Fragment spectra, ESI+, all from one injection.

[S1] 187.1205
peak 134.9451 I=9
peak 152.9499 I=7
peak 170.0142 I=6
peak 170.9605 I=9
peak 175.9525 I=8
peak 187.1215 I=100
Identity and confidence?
Ion formula probably C10H16N2Na+. Another ion of the same compound would help confirm this. Elutes at 4.2 min.

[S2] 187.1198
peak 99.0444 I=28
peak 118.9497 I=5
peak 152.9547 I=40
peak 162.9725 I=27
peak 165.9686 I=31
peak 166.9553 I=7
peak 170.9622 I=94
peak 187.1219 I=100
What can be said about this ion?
Composition C10H16N2Na+; not identified further. Another ion of the same compound would help confirm this. Some main peaks are unassigned, so the spectrum may be mixed. Elutes at 4.3 min.

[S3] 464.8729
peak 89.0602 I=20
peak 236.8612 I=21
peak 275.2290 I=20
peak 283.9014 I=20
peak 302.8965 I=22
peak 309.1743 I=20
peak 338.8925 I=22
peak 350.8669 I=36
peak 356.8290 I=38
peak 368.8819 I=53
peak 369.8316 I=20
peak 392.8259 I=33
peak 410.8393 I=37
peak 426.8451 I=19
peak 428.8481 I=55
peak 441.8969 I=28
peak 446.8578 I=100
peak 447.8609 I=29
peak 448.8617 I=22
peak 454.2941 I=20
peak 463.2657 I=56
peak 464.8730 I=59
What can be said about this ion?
Losses from the precursor: 2 H2O to 428.8481, 3 H2O to 410.8393. Elutes at 4.3 min.

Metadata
Sample origin: Homo sapiens
Acquired on: maXis
Material: facial skin swab
Method: C18 reverse phase, ESI positive, maXis
Extract: ethanol-water 1:1
Clinical group: healthy
Project: Shiseido skin samples
Repository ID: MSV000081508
